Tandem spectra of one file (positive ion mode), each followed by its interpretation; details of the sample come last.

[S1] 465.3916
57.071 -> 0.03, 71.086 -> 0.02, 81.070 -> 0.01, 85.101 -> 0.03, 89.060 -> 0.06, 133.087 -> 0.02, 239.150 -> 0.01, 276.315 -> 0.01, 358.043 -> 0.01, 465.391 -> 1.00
Likely formula C27H54O4 ([M+Na]+, ion C27H54NaO4+). Another ion of the same compound would help confirm this. Estimated probability 0.87. Eluted at 5.8 min.
Assigned peaks: 57.071 = C4H9+ | 71.086 = C5H11+ | 81.070 = C6H9+ | 85.101 = C6H13+ | 465.391 = C27H54NaO4+ (precursor)

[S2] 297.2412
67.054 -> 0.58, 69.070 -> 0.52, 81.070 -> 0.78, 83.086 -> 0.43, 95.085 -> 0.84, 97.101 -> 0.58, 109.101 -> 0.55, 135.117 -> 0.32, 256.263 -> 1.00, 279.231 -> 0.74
The ion is C18H33O3+. Estimated probability 1.00. Eluted at 5.8 min.
Assigned peaks: 67.054 = C5H7+ | 69.070 = C5H9+ | 81.070 = C6H9+ | 83.086 = C6H11+ | 95.085 = C7H11+ | 97.101 = C7H13+ | 109.101 = C8H13+ (C10H20O3 lost) | 135.117 = C10H15+ (C8H18O3 lost) | 279.231 = C18H31O2+ (H2O lost)

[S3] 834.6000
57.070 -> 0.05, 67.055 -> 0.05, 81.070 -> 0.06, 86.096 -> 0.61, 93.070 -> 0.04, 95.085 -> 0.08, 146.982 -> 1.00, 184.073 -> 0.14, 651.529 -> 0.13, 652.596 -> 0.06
Likely formula C46H86NO8P ([M+Na]+, ion C46H86NNaO8P+). Estimated probability 0.82. Eluted at 5.8 min.
Assigned peaks: 57.070 = C4H9+ | 67.055 = C5H7+ | 81.070 = C6H9+ | 86.096 = C5H12N+ | 93.070 = C7H9+ | 95.085 = C7H11+ | 146.982 = C2H5NaO4P+

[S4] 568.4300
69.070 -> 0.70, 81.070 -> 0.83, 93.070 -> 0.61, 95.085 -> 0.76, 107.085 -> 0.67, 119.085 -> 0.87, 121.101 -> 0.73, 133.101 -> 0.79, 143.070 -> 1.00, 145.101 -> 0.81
Small ions: 145.101 C11H13+, 133.101 C10H13+, 121.101 C9H13+, 119.085 C9H11+, 107.085 C8H11+, 95.085 C7H11+, 93.070 C7H9+, 81.070 C6H9+, 69.070 C5H9+. Ranked ion formulas (unconfirmed): C31H58N3O6+ (96% of fragment height). Eluted at 5.9 min.

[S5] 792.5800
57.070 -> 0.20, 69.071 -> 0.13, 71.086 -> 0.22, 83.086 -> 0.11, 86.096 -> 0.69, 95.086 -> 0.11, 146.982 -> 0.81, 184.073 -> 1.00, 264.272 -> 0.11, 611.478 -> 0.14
Likely the lipid PC 34:1;O2 (C42H82NO10P, [M+H]+). This scan alone may not settle the call. Estimated probability 0.84. Eluted at 5.9 min.
Assigned peaks: 57.070 = C4H9+ | 69.071 = C5H9+ | 71.086 = C5H11+ | 83.086 = C6H11+ | 86.096 = C5H12N+ | 95.086 = C7H11+ | 184.073 = C5H15NO4P+ | 611.478 = C36H68O5P+ (C6H15NO5 lost)

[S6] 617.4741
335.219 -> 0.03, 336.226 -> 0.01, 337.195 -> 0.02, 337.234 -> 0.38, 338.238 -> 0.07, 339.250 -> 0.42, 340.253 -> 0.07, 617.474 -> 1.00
Ion formula probably C36H66NaO6+. Estimated probability 0.68. Eluted at 5.9 min.
Assigned peaks: 335.219 = C18H32NaO4+ | 337.234 = C18H34NaO4+ | 339.250 = C18H36NaO4+ | 617.474 = C36H66NaO6+ (precursor)

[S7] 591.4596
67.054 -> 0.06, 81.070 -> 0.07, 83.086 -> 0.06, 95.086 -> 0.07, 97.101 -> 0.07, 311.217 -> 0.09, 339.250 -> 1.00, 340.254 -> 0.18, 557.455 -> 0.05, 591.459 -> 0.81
Ion formula probably C36H63O6+. This scan alone may not settle the call. Eluted at 5.9 min.

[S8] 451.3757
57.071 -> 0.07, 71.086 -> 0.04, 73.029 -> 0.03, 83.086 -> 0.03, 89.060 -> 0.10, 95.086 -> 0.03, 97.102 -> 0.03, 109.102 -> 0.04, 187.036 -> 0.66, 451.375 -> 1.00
Ion formula probably C28H51O4+. This scan alone may not settle the call. Eluted at 5.9 min.

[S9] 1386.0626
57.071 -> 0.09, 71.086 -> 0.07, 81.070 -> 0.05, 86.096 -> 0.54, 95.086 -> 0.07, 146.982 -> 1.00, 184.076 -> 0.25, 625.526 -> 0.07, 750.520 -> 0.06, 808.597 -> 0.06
Small ions: 95.086 C7H11+, 86.096 C5H12N+, 71.086 C5H11+, 57.071 C4H9+. Eluted at 5.9 min.

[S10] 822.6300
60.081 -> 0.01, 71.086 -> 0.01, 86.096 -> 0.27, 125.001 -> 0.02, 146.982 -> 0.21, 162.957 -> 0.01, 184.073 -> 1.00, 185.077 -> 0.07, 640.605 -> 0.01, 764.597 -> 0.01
Likely the lipid PC O-40:5 (C48H88NO7P, [M+H]+). Estimated probability 0.87. Eluted at 5.9 min.
Assigned peaks: 86.096 = C5H12N+ | 184.073 = C5H15NO4P+

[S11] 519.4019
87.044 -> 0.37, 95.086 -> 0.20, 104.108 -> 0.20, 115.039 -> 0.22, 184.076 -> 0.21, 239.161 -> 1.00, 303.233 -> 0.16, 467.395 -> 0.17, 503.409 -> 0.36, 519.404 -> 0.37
Small ions: 115.039 C5H7O3+, 104.108 C5H14NO+, 95.086 C7H11+, 87.044 C4H7O2+. Often a marker: 104.108 (choline); isomers are possible. Eluted at 5.9 min.

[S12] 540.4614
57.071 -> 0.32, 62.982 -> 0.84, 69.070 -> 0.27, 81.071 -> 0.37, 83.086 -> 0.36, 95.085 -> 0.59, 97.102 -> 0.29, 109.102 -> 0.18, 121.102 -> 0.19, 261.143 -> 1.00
Ion formula probably C32H62NO5+. This spectrum alone may not be enough to confirm it. Estimated probability 0.61. Eluted at 5.9 min.
Assigned peaks: 57.071 = C4H9+ | 69.070 = C5H9+ | 81.071 = C6H9+ | 83.086 = C6H11+ | 95.085 = C7H11+ | 97.102 = C7H13+ | 109.102 = C8H13+

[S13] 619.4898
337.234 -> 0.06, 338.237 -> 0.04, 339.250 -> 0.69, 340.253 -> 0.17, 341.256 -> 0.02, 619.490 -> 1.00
Ion formula probably C36H68NaO6+. Estimated probability 0.61. Eluted at 5.9 min.
Assigned peaks: 337.234 = C18H34NaO4+ | 339.250 = C18H36NaO4+ | 619.490 = C36H68NaO6+ (precursor)

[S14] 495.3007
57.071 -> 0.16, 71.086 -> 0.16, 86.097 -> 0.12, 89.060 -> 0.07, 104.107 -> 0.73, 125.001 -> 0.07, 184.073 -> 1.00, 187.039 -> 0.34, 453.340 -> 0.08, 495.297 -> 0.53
Small ions: 104.107 C5H14NO+, 89.060 C4H9O2+, 86.097 C5H12N+, 71.086 C5H11+, 57.071 C4H9+. Often a marker: 104.107 (choline); isomers are possible. Eluted at 5.9 min.

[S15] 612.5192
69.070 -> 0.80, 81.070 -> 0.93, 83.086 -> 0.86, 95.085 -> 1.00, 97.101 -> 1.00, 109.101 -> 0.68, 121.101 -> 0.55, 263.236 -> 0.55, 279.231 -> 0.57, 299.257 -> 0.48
Likely the lipid FA 36:3;O4 (C36H66O6, [M+NH4]+). Estimated probability 0.80. Eluted at 5.9 min.
Assigned peaks: 69.070 = C5H9+ | 81.070 = C6H9+ | 83.086 = C6H11+ | 95.085 = C7H11+ | 97.101 = C7H13+ | 109.101 = C8H13+ | 121.101 = C9H13+ | 263.236 = C18H31O+ | 279.231 = C18H31O2+ | 299.257 = C18H35O3+

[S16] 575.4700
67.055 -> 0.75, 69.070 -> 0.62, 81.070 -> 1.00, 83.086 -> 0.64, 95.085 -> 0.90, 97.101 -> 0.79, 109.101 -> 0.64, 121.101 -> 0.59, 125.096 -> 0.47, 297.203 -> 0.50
Ion formula probably C36H63O5+. This scan alone may not settle the call. Estimated probability 0.60. Eluted at 5.9 min.
Assigned peaks: 67.055 = C5H7+ | 69.070 = C5H9+ | 81.070 = C6H9+ | 83.086 = C6H11+ | 95.085 = C7H11+ | 97.101 = C7H13+ | 109.101 = C8H13+ | 121.101 = C9H13+ | 125.096 = C8H13O+

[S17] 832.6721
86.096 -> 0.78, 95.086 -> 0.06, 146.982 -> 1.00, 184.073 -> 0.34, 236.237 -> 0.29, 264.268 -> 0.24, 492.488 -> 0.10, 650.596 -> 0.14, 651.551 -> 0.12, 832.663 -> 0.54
Small ions: 95.086 C7H11+, 86.096 C5H12N+. Eluted at 5.9 min.

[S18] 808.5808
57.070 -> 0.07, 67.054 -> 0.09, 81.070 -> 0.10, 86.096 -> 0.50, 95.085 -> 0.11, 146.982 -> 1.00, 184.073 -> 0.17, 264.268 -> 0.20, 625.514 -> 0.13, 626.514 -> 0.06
Likely formula C44H84NO8P ([M+Na]+, ion C44H84NNaO8P+). Estimated probability 0.73. Eluted at 5.9 min.
Assigned peaks: 57.070 = C4H9+ | 67.054 = C5H7+ | 81.070 = C6H9+ | 86.096 = C5H12N+ | 95.085 = C7H11+ | 146.982 = C2H5NaO4P+ | 264.268 = C18H34N+

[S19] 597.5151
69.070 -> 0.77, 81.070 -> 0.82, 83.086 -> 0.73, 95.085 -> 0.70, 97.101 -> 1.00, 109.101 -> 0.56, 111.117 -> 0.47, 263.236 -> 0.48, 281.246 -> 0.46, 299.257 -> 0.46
Small ions: 111.117 C8H15+, 109.101 C8H13+, 97.101 C7H13+, 95.085 C7H11+, 83.086 C6H11+, 81.070 C6H9+, 69.070 C5H9+. Eluted at 5.9 min.

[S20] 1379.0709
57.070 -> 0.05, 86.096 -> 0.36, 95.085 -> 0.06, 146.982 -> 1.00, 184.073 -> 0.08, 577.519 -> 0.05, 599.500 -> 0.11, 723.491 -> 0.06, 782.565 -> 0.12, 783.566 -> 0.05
Small ions: 95.085 C7H11+, 86.096 C5H12N+. Eluted at 5.9 min.

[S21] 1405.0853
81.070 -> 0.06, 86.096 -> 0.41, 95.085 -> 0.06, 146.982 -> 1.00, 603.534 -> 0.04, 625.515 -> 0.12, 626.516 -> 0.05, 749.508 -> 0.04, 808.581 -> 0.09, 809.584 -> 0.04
Small ions: 95.085 C7H11+, 86.096 C5H12N+, 81.070 C6H9+. Eluted at 5.9 min.

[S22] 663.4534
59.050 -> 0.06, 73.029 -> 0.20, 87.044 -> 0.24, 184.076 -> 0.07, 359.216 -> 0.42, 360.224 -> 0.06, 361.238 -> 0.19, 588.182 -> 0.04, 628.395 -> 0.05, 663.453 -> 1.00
Small ions: 87.044 C4H7O2+, 73.029 C3H5O2+, 59.050 C3H7O+. Eluted at 6.0 min.

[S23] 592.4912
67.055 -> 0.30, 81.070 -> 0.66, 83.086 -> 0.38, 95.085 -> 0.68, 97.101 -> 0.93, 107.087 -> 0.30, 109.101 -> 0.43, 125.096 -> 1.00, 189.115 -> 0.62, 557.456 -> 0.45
Ion formula probably C36H66NO5+. Another ion of the same compound would help confirm this. Estimated probability 0.54. Eluted at 6.0 min.
Assigned peaks: 67.055 = C5H7+ | 81.070 = C6H9+ | 83.086 = C6H11+ | 95.085 = C7H11+ | 97.101 = C7H13+ | 109.101 = C8H13+ | 125.096 = C8H13O+ | 189.115 = C12H15NO+• | 557.456 = C36H61O4+ (H2O + NH3 lost)

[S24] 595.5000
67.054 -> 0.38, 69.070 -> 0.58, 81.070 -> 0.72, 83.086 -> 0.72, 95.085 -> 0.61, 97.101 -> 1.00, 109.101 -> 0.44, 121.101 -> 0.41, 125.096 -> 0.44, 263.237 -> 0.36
Small ions: 121.101 C9H13+, 109.101 C8H13+, 97.101 C7H13+, 95.085 C7H11+, 83.086 C6H11+, 81.070 C6H9+, 69.070 C5H9+, 67.054 C5H7+. Eluted at 6.0 min.

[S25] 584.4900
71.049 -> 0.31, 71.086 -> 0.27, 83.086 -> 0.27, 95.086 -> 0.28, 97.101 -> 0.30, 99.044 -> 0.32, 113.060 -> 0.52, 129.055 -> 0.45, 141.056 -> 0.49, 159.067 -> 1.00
Small ions: 129.055 C6H9O3+, 97.101 C7H13+, 95.086 C7H11+, 83.086 C6H11+, 71.086 C5H11+. Ranked ion formulas (unconfirmed): C34H66NO6+ (79% of fragment height). Eluted at 6.0 min.

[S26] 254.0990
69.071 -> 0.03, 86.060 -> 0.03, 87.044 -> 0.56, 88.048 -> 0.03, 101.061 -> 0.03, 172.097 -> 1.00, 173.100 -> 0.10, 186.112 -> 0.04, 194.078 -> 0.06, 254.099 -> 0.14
[M+Na]+ of C10H17NO5; best candidate, uncertain: 2-[acetyl(2-acetyloxyethyl)amino]ethyl acetate, CC(=O)OCCN(CCOC(C)=O)C(C)=O. Estimated probability 0.65. Eluted at 6.0 min.
Possible structures for C10H17NO5 [M+Na]+ (probability): 2-[acetyl(2-acetyloxyethyl)amino]ethyl acetate, CC(=O)OCCN(CCOC(C)=O)C(C)=O (65%) | none of these (35%)
Assigned peaks: 87.044 = C4H7O2+ (C6H10NNaO3 lost) | 172.097 = C8H14NO3+ (C2H3NaO2 lost) | 194.078 = C8H13NNaO3+ (C2H4O2 lost) | 254.099 = C10H17NNaO5+ (precursor)

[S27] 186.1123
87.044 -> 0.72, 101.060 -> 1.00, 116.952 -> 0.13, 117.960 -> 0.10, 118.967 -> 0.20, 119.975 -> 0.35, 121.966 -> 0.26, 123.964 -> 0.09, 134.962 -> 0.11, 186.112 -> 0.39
The ion is C9H16NO3+. This scan alone may not settle the call. Estimated probability 0.97. Eluted at 6.0 min.
Assigned peaks: 87.044 = C4H7O2+ (C5H9NO lost) | 101.060 = C5H9O2+ (C4H7NO lost) | 186.112 = C9H16NO3+ (precursor)

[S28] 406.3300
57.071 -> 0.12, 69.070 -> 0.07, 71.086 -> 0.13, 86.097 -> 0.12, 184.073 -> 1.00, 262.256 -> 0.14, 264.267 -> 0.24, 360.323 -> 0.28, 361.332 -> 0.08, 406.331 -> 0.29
Small ions: 86.097 C5H12N+, 71.086 C5H11+, 69.070 C5H9+, 57.071 C4H9+. Eluted at 6.0 min.

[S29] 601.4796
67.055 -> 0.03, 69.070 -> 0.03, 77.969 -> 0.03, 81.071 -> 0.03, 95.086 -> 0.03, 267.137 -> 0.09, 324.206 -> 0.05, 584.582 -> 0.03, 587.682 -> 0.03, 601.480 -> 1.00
The ion is C36H66NaO5+. Another ion of the same compound would help confirm this. Eluted at 6.1 min.

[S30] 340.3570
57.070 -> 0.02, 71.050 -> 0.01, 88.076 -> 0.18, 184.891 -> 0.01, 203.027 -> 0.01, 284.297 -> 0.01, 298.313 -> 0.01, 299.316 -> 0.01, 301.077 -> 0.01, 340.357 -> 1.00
The ion is C22H46NO+. This scan alone may not settle the call. Estimated probability 0.96. Eluted at 6.1 min.
Possible structures for C22H45NO [M+H]+ (probability): 4-octadecylmorpholine, CCCCCCCCCCCCCCCCCCN1CCOCC1 (13%) | Docosanamide, CCCCCCCCCCCCCCCCCCCCCC(N)=O (10%) | 4-(16-methylheptadecyl)morpholine, CC(C)CCCCCCCCCCCCCCCN1CCOCC1 (4%) | none of these (73%)
Assigned peaks: 57.070 = C4H9+ | 71.050 = C4H7O+ | 88.076 = C4H10NO+ | 340.357 = C22H46NO+ (precursor)

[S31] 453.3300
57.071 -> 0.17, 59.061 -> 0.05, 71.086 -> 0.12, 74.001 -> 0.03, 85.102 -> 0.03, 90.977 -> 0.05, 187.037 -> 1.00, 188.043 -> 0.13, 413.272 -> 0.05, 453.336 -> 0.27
Small ions: 71.086 C5H11+, 59.061 C2H7N2+, 57.071 C4H9+. Eluted at 6.1 min.

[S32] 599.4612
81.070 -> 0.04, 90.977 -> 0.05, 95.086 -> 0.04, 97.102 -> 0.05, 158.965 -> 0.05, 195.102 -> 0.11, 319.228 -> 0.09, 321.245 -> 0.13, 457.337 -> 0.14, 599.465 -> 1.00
Small ions: 97.102 C7H13+, 95.086 C7H11+, 81.070 C6H9+. Eluted at 6.1 min.

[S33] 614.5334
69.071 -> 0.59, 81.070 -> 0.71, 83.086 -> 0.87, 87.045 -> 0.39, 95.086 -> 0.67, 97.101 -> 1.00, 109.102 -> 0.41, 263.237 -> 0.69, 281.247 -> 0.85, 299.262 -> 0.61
Ion formula probably C36H72NO6+. Estimated probability 0.62. Eluted at 6.1 min.
Assigned peaks: 69.071 = C5H9+ | 81.070 = C6H9+ | 83.086 = C6H11+ | 87.045 = C4H7O2+ | 95.086 = C7H11+ | 97.101 = C7H13+ | 263.237 = C18H31O+ | 281.247 = C18H33O2+ | 299.262 = C21H33N+•

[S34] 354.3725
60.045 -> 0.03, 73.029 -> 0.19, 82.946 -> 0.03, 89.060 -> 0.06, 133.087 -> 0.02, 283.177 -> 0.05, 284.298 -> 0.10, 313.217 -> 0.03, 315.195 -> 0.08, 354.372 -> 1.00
Ion formula probably C23H48NO+. This scan alone may not settle the call. Eluted at 6.1 min.

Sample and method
Organism or sample type: Homo sapiens
MS platform: Q Exactive
Preparation in this study: C18 reversed-phase UHPLC on a Thermo Q Exactive, positive polarity LC-MS/MS acquisition.
Sample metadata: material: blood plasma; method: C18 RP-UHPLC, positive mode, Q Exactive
Data set: ONR HumanStudy
Accession: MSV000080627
